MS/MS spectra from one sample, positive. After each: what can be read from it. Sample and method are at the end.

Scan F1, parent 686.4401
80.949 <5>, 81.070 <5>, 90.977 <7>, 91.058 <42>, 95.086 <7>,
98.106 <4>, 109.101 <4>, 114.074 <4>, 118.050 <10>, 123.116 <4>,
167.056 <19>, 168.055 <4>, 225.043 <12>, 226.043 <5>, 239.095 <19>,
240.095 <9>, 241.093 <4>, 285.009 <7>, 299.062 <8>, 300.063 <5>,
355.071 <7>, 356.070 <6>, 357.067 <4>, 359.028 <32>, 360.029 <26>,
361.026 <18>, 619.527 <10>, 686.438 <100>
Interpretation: Small ions: 118.050 C4H8NO3+, 109.101 C8H13+, 95.086 C7H11+, 81.070 C6H9+. Retention 9.2 min.

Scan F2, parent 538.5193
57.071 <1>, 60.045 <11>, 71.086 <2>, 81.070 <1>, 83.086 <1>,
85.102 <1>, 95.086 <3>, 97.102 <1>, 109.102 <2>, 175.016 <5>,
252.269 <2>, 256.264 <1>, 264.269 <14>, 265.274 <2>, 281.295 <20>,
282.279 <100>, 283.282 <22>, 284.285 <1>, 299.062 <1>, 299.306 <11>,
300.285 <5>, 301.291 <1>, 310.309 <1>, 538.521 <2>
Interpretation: Tentatively the lipid Cer 34:1;O2 (C34H67NO3, [M+H]+). Retention 8.3 min.
Peak formulas, by exact mass: 538.521 = C34H68NO3+ (precursor); 282.279 = C18H36NO+; 264.269 = C18H34N+; 60.045 = C2H6NO+

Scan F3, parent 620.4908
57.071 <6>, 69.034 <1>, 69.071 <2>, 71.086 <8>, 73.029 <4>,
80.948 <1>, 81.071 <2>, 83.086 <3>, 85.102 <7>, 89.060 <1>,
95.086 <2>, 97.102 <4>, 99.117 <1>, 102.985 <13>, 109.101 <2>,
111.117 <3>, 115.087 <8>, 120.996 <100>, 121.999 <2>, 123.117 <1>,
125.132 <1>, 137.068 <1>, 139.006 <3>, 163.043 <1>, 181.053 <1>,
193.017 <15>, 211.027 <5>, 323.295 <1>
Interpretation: Ranked ion formulas (unconfirmed): C34H70NO6S+ (score 0.46, explains 92%). Small ions: 115.087 C5H11N2O+, 85.102 C6H13+, 71.086 C5H11+, 57.071 C4H9+. Retention 8.2 min.

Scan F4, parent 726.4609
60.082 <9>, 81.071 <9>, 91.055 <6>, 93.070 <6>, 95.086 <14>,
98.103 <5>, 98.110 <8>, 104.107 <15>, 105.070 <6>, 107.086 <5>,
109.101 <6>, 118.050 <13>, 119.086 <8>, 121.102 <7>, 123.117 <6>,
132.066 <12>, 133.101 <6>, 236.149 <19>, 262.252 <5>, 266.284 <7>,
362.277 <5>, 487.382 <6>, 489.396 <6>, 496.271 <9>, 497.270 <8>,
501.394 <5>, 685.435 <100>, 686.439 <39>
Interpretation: Small ions: 133.101 C10H13+, 132.066 C5H10NO3+, 121.102 C9H13+, 119.086 C9H11+, 118.050 C4H8NO3+, 109.101 C8H13+, 107.086 C8H11+, 105.070 C8H9+, 104.107 C5H14NO+, 95.086 C7H11+, 93.070 C7H9+, 91.055 C7H7+, 81.071 C6H9+, 60.082 C3H10N+. Retention 8.2 min.

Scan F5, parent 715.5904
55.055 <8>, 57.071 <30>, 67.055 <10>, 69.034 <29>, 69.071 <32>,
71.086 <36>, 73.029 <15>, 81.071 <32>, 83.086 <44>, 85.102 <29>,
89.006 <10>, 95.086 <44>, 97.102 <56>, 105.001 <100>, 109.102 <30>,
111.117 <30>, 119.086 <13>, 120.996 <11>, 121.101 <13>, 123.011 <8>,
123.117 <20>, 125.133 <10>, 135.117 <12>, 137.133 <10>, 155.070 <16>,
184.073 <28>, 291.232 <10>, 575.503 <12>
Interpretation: Ranked ion formulas (unconfirmed): C42H83O6S+ (score 0.10, explains 97%). Small ions: 137.133 C10H17+, 135.117 C10H15+, 125.133 C9H17+, 121.101 C9H13+, 119.086 C9H11+, 111.117 C8H15+, 109.102 C8H13+, 97.102 C7H13+, 95.086 C7H11+, 85.102 C6H13+, 83.086 C6H11+, 81.071 C6H9+, 73.029 C3H5O2+, 71.086 C5H11+, 69.071 C5H9+, 69.034 C4H5O+, 67.055 C5H7+, 57.071 C4H9+, 55.055 C4H7+. Retention 8.0 min.

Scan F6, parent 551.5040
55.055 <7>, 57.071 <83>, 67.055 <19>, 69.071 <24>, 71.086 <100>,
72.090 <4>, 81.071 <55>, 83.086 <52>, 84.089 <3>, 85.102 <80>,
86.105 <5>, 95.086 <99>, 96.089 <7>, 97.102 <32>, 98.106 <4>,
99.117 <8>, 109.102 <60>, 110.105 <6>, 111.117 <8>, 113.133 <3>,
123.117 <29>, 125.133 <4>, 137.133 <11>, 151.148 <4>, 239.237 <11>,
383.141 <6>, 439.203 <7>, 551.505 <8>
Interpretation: Tentative composition C35H67O4+. Retention 8.8 min.
Peak formulas, by exact mass: 551.505 = C35H67O4+ (precursor); 239.237 = C16H31O+; 151.148 = C11H19+; 137.133 = C10H17+; 111.117 = C8H15+; 109.102 = C8H13+; 99.117 = C7H15+; 97.102 = C7H13+; 95.086 = C7H11+; 85.102 = C6H13+; 83.086 = C6H11+; 81.071 = C6H9+; 71.086 = C5H11+; 69.071 = C5H9+; 67.055 = C5H7+; 57.071 = C4H9+; 55.055 = C4H7+

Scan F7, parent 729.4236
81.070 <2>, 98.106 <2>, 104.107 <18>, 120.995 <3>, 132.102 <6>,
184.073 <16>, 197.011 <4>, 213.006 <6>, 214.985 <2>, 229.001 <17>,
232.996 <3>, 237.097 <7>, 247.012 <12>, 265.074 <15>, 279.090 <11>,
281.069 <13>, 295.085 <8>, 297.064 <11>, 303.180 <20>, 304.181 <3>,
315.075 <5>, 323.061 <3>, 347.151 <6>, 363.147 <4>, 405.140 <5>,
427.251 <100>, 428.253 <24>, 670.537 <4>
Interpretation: Small ions: 132.102 C6H14NO2+, 104.107 C5H14NO+. Retention 8.1 min.

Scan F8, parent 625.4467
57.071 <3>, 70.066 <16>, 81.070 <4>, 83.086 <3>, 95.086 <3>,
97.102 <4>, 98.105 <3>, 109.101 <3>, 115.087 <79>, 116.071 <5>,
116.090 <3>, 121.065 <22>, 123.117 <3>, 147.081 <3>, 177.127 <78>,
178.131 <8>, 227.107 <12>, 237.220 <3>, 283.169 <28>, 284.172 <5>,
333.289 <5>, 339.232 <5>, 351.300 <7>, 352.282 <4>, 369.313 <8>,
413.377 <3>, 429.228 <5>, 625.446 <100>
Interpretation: Small ions: 121.065 C8H9O+, 116.071 C5H10NO2+, 115.087 C5H11N2O+, 70.066 C4H8N+. Retention 8.2 min.

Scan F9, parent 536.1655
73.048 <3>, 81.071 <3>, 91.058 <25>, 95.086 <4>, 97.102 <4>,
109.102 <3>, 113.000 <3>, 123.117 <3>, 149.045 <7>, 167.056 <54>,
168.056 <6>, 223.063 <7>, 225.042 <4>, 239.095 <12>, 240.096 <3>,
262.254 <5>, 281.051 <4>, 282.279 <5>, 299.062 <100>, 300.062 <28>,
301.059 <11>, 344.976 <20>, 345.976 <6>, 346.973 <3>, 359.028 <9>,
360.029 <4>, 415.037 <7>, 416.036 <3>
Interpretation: Reads as siloxane background ion. Retention 8.0 min.

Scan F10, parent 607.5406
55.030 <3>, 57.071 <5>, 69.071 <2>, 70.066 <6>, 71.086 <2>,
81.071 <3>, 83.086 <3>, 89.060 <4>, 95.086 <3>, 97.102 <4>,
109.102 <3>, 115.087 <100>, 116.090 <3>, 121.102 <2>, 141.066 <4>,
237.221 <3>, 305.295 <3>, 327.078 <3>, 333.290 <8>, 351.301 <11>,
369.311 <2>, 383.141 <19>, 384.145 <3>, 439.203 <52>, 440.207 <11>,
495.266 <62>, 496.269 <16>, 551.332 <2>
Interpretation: C37H71N2O4+; most likely C37H70N2O4 as [M+H]+. No structure assigned. Some main peaks are unassigned, so the spectrum may be mixed. Retention 8.4 min.

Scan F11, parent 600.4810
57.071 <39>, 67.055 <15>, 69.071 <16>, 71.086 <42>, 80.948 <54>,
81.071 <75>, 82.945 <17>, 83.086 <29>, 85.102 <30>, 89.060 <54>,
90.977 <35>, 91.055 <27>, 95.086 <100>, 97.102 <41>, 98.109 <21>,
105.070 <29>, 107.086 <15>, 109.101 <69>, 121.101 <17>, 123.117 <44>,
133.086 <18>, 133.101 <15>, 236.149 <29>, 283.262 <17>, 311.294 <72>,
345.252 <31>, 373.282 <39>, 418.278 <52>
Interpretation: Ranked ion formulas (unconfirmed): C34H66NO7+ (score 0.20, explains 80%). Small ions: 133.101 C10H13+, 121.101 C9H13+, 109.101 C8H13+, 107.086 C8H11+, 105.070 C8H9+, 97.102 C7H13+, 95.086 C7H11+, 91.055 C7H7+, 89.060 C4H9O2+, 85.102 C6H13+, 83.086 C6H11+, 81.071 C6H9+, 71.086 C5H11+, 69.071 C5H9+, 67.055 C5H7+, 57.071 C4H9+. Retention 8.4 min.

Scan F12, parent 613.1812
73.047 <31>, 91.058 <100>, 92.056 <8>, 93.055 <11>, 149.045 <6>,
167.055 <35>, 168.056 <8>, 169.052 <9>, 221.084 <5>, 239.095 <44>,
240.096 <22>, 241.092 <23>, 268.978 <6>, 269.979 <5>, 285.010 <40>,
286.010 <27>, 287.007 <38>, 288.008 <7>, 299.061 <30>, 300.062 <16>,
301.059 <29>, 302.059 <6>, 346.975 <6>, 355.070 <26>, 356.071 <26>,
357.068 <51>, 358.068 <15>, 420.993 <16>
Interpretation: Small ions: 168.056 C10H6N3+, 93.055 C3H9O3+. Retention 8.2 min.

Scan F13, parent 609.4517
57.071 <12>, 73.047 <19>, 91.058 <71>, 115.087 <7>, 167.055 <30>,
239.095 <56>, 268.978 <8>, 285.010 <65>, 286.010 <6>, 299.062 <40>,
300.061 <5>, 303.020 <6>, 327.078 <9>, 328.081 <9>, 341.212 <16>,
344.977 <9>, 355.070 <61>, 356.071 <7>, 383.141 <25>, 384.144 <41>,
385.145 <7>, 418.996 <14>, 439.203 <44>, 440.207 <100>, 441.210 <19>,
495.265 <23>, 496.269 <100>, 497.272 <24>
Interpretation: Small ions: 115.087 C5H11N2O+, 57.071 C4H9+. Retention 8.3 min.

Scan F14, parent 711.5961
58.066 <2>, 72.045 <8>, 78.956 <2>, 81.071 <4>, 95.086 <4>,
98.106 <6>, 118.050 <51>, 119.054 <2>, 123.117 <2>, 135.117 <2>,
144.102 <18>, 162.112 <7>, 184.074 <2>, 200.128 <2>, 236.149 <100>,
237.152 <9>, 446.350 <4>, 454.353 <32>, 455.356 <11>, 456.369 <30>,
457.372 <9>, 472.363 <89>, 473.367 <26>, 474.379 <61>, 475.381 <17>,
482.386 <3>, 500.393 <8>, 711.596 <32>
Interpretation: Small ions: 118.050 C4H8NO3+, 72.045 C3H6NO+. Retention 7.9 min.

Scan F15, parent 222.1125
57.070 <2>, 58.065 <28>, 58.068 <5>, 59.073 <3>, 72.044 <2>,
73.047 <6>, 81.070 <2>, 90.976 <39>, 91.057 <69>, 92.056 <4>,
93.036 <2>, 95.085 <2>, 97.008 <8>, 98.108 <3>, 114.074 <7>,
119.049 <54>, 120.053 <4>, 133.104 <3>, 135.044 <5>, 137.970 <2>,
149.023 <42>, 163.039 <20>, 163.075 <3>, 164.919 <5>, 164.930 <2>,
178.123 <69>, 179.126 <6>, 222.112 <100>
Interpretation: Composition C12H16NO3+; not identified further. Retention 8.9 min.
Peak formulas, by exact mass: 222.112 = C12H16NO3+ (precursor); 178.123 = C11H16NO+ loss of CO2; 163.075 = C10H11O2+ loss of C2H5NO; 163.039 = C9H7O3+ loss of C3H9N; 149.023 = C8H5O3+ loss of C4H11N; 135.044 = C8H7O2+ loss of C4H9NO; 119.049 = C8H7O+; 58.065 = C3H8N+
Ranked candidates for C12H16NO3 [M]+: 9% C[N+](C)(C)CC(=O)c1ccc(C(=O)O)cc1 (in silico); 7% C[N+](C)(C)C(C(=O)O)C(=O)c1ccccc1 (in silico); 84% other

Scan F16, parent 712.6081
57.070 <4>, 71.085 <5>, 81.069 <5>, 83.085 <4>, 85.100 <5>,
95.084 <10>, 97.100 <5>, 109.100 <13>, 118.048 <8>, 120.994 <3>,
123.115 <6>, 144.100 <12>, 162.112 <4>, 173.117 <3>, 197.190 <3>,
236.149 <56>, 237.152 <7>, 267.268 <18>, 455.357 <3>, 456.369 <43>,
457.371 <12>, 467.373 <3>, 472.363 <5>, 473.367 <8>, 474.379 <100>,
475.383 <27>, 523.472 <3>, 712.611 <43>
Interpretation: C42H82NO7+; most likely C42H81NO7 as [M+H]+. No structure assigned. Retention 8.5 min.
Peak formulas, by exact mass: 712.611 = C42H82NO7+ (precursor); 474.379 = C26H52NO6+; 472.363 = C26H50NO6+; 456.369 = C26H50NO5+; 267.268 = C18H35O+; 236.149 = C10H22NO5+; 162.112 = C7H16NO3+; 83.085 = C6H11+; 81.069 = C6H9+; 71.085 = C5H11+

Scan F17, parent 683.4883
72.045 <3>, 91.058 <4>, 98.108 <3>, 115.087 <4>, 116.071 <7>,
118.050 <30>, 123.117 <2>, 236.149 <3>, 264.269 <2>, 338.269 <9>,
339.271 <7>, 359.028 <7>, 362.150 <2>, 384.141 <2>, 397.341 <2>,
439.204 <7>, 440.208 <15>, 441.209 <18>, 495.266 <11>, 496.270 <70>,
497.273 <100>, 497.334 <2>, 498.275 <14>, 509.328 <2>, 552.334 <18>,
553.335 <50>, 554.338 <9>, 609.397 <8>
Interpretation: Small ions: 118.050 C4H8NO3+, 116.071 C5H10NO2+. Retention 8.1 min.

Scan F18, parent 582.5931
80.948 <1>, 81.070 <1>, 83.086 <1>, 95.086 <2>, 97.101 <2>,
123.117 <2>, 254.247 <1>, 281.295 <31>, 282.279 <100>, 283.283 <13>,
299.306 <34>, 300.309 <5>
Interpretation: Tentatively N-[2-(hexadecanoylamino)ethyl]octadecanamide, CCCCCCCCCCCCCCCCCC(=O)NCCNC(=O)CCCCCCCCCCCCCCC or a related isomer (C36H72N2O2, [M+NH4]+). Retention 8.4 min.
Peak formulas, by exact mass: 299.306 = C18H39N2O+; 282.279 = C18H36NO+; 281.295 = C18H37N2+
Ranked candidates for C36H72N2O2 [M+NH4]+: 63% N-[2-(hexadecanoylamino)ethyl]octadecanamide, CCCCCCCCCCCCCCCCCC(=O)NCCNC(=O)CCCCCCCCCCCCCCC; 37% other

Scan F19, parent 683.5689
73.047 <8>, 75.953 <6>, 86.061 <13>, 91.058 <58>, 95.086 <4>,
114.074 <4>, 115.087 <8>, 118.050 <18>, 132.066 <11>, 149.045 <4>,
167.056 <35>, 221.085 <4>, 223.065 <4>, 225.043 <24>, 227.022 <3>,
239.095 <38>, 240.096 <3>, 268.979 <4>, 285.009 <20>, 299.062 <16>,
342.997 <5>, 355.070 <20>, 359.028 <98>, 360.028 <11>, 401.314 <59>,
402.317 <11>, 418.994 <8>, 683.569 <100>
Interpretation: Reads as siloxane background ion. Retention 8.7 min.

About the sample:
Organism or sample type: Mus musculus
Acquired on: Q Exactive Plus
Strain: Neuro-2a
Treatment: imidacloprid
Material: cells
Study: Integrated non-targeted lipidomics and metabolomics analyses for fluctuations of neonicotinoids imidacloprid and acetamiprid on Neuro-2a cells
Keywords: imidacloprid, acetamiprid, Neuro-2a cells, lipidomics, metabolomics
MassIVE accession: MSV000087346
